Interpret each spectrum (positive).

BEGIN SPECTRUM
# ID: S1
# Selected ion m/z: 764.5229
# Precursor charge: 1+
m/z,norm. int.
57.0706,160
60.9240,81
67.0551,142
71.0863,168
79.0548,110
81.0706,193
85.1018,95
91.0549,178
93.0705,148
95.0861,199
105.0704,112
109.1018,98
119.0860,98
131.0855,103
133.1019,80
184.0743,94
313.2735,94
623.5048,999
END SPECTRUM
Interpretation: Composition C43H75NO8P+; not identified further. tR 587 s.
Peak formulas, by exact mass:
57.0706 C4H9+
67.0551 C5H7+
71.0863 C5H11+
79.0548 C6H7+
81.0706 C6H9+
85.1018 C6H13+
91.0549 C7H7+
93.0705 C7H9+
95.0861 C7H11+
105.0704 C8H9+
109.1018 C8H13+
119.0860 C9H11+
131.0855 C10H11+
133.1019 C10H13+
184.0743 C5H15NO4P+
313.2735 C19H37O3+

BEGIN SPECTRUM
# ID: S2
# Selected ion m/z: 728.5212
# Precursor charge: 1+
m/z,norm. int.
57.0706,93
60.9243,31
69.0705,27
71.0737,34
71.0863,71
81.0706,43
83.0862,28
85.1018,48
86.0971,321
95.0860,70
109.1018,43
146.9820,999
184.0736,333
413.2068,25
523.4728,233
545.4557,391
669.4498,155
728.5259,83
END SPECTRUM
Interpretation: C38H76NNaO8P+; most likely C38H76NO8P as [M+Na]+. No structure assigned. Likely class: Glycerophospholipids. tR 588 s.
Peak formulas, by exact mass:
57.0706 C4H9+
71.0863 C5H11+
81.0706 C6H9+
85.1018 C6H13+
86.0971 C5H12N+
95.0860 C7H11+
109.1018 C8H13+
146.9820 C2H5NaO4P+
545.4557 C33H62NaO4+
669.4498 C35H67NaO8P+ loss of C3H9N
728.5259 C38H76NNaO8P+ (precursor)

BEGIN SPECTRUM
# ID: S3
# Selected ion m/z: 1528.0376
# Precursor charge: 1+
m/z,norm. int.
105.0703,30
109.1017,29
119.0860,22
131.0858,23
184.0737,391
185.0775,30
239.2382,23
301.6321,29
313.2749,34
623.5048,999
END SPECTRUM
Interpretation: Composition C86H149N2O16P2+; not identified further. Another ion of the same compound would help confirm this. Some main peaks are unassigned, so the spectrum may be mixed. tR 588 s.

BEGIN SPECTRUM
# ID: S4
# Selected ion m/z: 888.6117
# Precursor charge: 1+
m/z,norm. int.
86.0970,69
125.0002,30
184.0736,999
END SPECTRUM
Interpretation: C51H87NO9P+; most likely C51H86NO9P as [M+H]+. No structure assigned. tR 595 s.
Peak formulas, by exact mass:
86.0970 C5H12N+
184.0736 C5H15NO4P+

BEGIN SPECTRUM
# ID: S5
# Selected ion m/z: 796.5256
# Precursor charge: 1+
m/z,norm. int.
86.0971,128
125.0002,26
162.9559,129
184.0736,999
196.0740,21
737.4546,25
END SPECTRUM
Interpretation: Likely the lipid PC 34:2 (C42H80NO8P, [M+K]+). Another ion of the same compound would help confirm this. The spectrum may be mixed. tR 600 s.
Peak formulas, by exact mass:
86.0971 C5H12N+
162.9559 C2H5KO4P+

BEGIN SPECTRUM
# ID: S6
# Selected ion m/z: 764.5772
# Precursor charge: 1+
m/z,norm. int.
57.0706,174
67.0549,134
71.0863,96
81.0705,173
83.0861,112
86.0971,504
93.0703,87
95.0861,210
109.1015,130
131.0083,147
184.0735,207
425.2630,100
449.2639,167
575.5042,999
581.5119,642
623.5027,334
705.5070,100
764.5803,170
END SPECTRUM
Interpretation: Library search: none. Formula: undetermined. Low-mass fragments fit 109.1015 C8H13+, 95.0861 C7H11+, 93.0703 C7H9+, 86.0971 C5H12N+, 83.0861 C6H11+, 81.0705 C6H9+, 71.0863 C5H11+, 67.0549 C5H7+, 57.0706 C4H9+. tR 600 s.

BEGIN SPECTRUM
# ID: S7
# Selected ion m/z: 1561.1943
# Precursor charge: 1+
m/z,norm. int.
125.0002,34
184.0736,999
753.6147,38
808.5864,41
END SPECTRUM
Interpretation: Ion formula probably C86H168N3O16P2+. tR 613 s.
Peak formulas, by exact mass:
184.0736 C5H15NO4P+

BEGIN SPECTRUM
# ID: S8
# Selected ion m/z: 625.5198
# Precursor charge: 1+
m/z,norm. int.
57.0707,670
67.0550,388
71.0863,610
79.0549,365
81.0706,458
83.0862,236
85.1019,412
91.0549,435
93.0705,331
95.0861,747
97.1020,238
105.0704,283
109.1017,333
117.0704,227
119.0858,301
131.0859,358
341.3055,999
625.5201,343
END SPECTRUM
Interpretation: C41H69O4+; most likely C41H70O5 as [M+H-H2O]+. No structure assigned. tR 619 s.
Peak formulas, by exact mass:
57.0707 C4H9+
67.0550 C5H7+
71.0863 C5H11+
79.0549 C6H7+
81.0706 C6H9+
83.0862 C6H11+
85.1019 C6H13+
91.0549 C7H7+
93.0705 C7H9+
95.0861 C7H11+
97.1020 C7H13+
105.0704 C8H9+
109.1017 C8H13+
117.0704 C9H9+
119.0858 C9H11+
131.0859 C10H11+
341.3055 C21H41O3+
625.5201 C41H69O4+ (precursor)

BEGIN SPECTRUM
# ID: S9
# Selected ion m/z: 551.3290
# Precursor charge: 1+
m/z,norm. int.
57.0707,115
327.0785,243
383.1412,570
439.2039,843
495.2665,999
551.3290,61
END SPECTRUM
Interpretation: Tentatively bis(2,4-ditert-butylphenyl) phenyl phosphate, CC(C)(C)c1ccc(OP(=O)(Oc2ccccc2)Oc2ccc(C(C)(C)C)cc2C(C)(C)C)c(C(C)(C)C)c1 (C34H47O4P, [M+H]+). Likely class: Organic phosphoric acids and derivatives. tR 630 s.
Chance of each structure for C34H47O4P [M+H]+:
bis(2,4-ditert-butylphenyl) phenyl phosphate, CC(C)(C)c1ccc(OP(=O)(Oc2ccccc2)Oc2ccc(C(C)(C)C)cc2C(C)(C)C)c(C(C)(C)C)c1 0.55
other 0.45
Peak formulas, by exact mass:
57.0707 C4H9+
327.0785 C18H16O4P+
383.1412 C22H24O4P+
439.2039 C26H32O4P+
495.2665 C30H40O4P+ loss of C4H8
551.3290 C34H48O4P+ (precursor)

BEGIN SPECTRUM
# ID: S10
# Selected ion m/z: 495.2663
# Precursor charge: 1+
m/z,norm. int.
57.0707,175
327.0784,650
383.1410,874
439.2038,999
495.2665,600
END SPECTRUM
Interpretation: C30H40O4P+; most likely C30H39O4P as [M+H]+. No structure assigned. tR 630 s.
Chance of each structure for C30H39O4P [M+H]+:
tris(4-tert-butylphenyl) phosphate, CC(C)(C)c1ccc(OP(=O)(Oc2ccc(C(C)(C)C)cc2)Oc2ccc(C(C)(C)C)cc2)cc1 0.23
Tris(tert-butylphenyl) phosphate, CC(C)(C)c1ccccc1OP(=O)(Oc1ccccc1C(C)(C)C)Oc1ccccc1C(C)(C)C 0.08
other 0.69
Peak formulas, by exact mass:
57.0707 C4H9+
327.0784 C18H16O4P+
383.1410 C22H24O4P+
439.2038 C26H32O4P+ loss of C4H8
495.2665 C30H40O4P+ (precursor)

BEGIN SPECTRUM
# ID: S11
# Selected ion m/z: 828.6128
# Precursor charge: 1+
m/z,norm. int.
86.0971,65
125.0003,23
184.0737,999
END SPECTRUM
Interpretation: Ion formula probably C46H87NO9P+. Another ion of the same compound would help confirm this. tR 631 s.
Peak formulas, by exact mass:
86.0971 C5H12N+
184.0737 C5H15NO4P+

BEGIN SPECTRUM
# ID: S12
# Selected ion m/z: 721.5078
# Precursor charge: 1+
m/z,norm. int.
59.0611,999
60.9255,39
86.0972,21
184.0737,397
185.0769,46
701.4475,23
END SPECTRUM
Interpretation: Ion formula probably C44H70N2O4P+. Another ion of the same compound would help confirm this. tR 632 s.
Peak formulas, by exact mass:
59.0611 C2H7N2+
184.0737 C5H15NO4P+

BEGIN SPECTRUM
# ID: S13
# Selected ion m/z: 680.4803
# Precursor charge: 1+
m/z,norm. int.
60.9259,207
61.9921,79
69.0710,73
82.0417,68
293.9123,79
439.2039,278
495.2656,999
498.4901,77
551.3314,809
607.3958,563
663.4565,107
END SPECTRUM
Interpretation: Tentatively Tris(2,4-di-tert-butylphenyl)phosphate, CC(C)(C)c1ccc(OP(=O)(Oc2ccc(C(C)(C)C)cc2C(C)(C)C)Oc2ccc(C(C)(C)C)cc2C(C)(C)C)c(C(C)(C)C)c1 (C42H63O4P, [M+NH4]+). Likely class: Organic phosphoric acids and derivatives. tR 635 s.
Chance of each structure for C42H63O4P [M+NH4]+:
Tris(2,4-di-tert-butylphenyl)phosphate, CC(C)(C)c1ccc(OP(=O)(Oc2ccc(C(C)(C)C)cc2C(C)(C)C)Oc2ccc(C(C)(C)C)cc2C(C)(C)C)c(C(C)(C)C)c1 0.66
tris(3,5-ditert-butylphenyl) phosphate, CC(C)(C)c1cc(OP(=O)(Oc2cc(C(C)(C)C)cc(C(C)(C)C)c2)Oc2cc(C(C)(C)C)cc(C(C)(C)C)c2)cc(C(C)(C)C)c1 0.04
other 0.30
Peak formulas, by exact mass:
69.0710 C5H9+
439.2039 C26H32O4P+
495.2656 C30H40O4P+
551.3314 C34H48O4P+
607.3958 C38H56O4P+ loss of C4H11N
663.4565 C42H64O4P+ loss of NH3

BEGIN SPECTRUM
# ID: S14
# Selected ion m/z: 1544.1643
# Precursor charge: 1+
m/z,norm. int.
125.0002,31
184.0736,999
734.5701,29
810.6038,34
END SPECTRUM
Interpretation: Ion formula probably C86H165N2O16P2+. Another ion of the same compound would help confirm this. tR 639 s.
Peak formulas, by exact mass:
184.0736 C5H15NO4P+

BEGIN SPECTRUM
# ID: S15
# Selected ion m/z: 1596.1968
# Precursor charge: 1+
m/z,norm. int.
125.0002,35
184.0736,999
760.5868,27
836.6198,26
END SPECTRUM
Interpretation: Ion formula probably C90H169N2O16P2+. tR 639 s.
Peak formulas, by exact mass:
184.0736 C5H15NO4P+

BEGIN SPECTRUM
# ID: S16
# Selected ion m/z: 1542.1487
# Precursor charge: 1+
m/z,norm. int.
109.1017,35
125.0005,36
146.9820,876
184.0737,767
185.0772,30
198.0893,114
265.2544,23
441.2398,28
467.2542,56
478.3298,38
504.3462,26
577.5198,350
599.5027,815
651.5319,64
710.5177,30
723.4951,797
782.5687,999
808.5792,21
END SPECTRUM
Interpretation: Composition C84H164N2NaO16P2+; not identified further. Another ion of the same compound would help confirm this. Some main peaks are unassigned, so the spectrum may be mixed. tR 643 s.

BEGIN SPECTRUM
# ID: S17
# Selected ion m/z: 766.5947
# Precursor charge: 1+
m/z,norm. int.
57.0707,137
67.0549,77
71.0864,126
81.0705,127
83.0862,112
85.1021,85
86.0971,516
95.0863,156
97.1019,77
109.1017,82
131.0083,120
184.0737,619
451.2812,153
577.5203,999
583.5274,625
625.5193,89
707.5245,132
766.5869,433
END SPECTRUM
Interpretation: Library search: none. Formula: undetermined. Losses from the precursor: C3H9N to 707.5245. Low-mass fragments fit 109.1017 C8H13+, 97.1019 C7H13+, 95.0863 C7H11+, 86.0971 C5H12N+, 85.1021 C6H13+, 83.0862 C6H11+, 81.0705 C6H9+, 71.0864 C5H11+, 67.0549 C5H7+, 57.0707 C4H9+. tR 647 s.

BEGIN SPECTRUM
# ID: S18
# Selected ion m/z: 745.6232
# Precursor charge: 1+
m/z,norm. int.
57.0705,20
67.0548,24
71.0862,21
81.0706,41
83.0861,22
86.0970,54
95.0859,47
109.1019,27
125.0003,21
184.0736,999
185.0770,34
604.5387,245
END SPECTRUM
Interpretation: Likely the lipid SM 37:1;O2 (C42H85N2O6P, [M+H]+). The spectrum may be mixed. tR 659 s.
Peak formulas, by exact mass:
81.0706 C6H9+
86.0970 C5H12N+
95.0859 C7H11+
184.0736 C5H15NO4P+

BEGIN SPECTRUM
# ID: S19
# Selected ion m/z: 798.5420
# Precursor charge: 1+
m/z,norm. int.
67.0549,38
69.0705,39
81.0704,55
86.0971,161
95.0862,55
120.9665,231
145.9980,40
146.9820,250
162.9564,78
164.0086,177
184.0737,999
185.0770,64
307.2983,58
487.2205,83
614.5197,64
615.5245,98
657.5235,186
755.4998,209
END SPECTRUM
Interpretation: Ion formula probably C45H78NNaO7P+. tR 661 s.
Peak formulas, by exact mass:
81.0704 C6H9+
86.0971 C5H12N+
95.0862 C7H11+
145.9980 C2H6NNaO3P+
146.9820 C2H5NaO4P+
164.0086 C2H8NNaO4P+
307.2983 C19H40NaO+
657.5235 C43H70NaO3+
755.4998 C43H73NaO7P+ loss of C2H5N

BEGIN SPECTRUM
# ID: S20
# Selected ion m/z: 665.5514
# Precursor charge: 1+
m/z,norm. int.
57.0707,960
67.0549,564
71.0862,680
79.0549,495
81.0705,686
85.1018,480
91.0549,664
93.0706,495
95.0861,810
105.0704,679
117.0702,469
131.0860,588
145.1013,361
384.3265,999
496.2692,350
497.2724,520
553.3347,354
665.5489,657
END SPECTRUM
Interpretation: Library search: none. Formula: undetermined. Low-mass fragments fit 145.1013 C11H13+, 131.0860 C10H11+, 117.0702 C9H9+, 105.0704 C8H9+, 95.0861 C7H11+, 93.0706 C7H9+, 91.0549 C7H7+, 85.1018 C6H13+, 81.0705 C6H9+, 79.0549 C6H7+, 71.0862 C5H11+, 67.0549 C5H7+, 57.0707 C4H9+. tR 661 s.

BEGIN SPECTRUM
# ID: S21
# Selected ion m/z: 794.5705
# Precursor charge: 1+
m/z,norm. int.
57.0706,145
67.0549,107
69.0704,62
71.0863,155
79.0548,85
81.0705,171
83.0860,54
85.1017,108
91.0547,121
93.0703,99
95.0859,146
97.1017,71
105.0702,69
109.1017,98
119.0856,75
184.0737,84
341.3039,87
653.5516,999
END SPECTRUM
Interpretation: Composition C45H81NO8P+; not identified further. tR 669 s.

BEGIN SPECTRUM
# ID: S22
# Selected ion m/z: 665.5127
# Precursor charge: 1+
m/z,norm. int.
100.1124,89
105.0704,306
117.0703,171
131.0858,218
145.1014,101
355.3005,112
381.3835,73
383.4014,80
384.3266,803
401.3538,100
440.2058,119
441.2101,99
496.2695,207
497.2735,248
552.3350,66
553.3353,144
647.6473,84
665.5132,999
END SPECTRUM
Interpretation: Ion formula probably C41H70NaO5+. The spectrum may be mixed. tR 673 s.
Peak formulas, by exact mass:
105.0704 C8H9+
117.0703 C9H9+
131.0858 C10H11+
145.1014 C11H13+
665.5132 C41H70NaO5+ (precursor)

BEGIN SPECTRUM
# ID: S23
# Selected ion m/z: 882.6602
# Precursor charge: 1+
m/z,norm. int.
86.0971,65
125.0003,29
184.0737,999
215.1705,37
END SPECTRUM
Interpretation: Likely the lipid PC 42:4;O (C50H92NO9P, [M+H]+). tR 675 s.
Peak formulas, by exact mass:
86.0971 C5H12N+
184.0737 C5H15NO4P+

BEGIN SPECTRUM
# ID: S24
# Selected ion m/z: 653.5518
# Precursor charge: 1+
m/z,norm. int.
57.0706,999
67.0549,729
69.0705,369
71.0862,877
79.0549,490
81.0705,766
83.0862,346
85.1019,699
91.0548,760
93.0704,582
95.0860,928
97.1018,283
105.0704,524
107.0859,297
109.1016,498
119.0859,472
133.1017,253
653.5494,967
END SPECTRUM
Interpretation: C43H73O4+; most likely C43H74O5 as [M+H-H2O]+. No structure assigned. Likely class: Glycerolipids. tR 676 s.
Peak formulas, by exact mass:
57.0706 C4H9+
67.0549 C5H7+
69.0705 C5H9+
71.0862 C5H11+
79.0549 C6H7+
81.0705 C6H9+
83.0862 C6H11+
85.1019 C6H13+
91.0548 C7H7+
93.0704 C7H9+
95.0860 C7H11+
97.1018 C7H13+
105.0704 C8H9+
107.0859 C8H11+
109.1016 C8H13+
119.0859 C9H11+
133.1017 C10H13+
653.5494 C43H73O4+ (precursor)

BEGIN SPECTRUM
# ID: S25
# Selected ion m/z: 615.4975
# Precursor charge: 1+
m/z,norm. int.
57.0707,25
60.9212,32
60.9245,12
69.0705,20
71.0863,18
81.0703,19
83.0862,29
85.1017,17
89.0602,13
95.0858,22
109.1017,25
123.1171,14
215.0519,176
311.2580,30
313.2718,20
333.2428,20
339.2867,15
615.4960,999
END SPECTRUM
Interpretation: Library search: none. Formula: undetermined. Low-mass fragments fit 123.1171 C9H15+, 109.1017 C8H13+, 95.0858 C7H11+, 89.0602 C4H9O2+, 85.1017 C6H13+, 83.0862 C6H11+, 81.0703 C6H9+, 71.0863 C5H11+, 69.0705 C5H9+, 57.0707 C4H9+. tR 677 s.

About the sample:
Organism or sample type: Danio rerio
Instrument: Thermo Q Exactive HF-X Orbitrap
Preparation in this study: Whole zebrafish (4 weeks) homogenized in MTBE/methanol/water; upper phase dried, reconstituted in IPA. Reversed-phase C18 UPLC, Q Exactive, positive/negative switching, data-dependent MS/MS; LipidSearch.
Sample: method: reversed phase C18, positive/negative switching, lipidomics; material: muscle; genotype: tango2 mutant; time: 4 weeks; chromatography: Reversed phase; ACQUITY UPLC BEH C18 (100 x 2.1mm,1.7um)
Project: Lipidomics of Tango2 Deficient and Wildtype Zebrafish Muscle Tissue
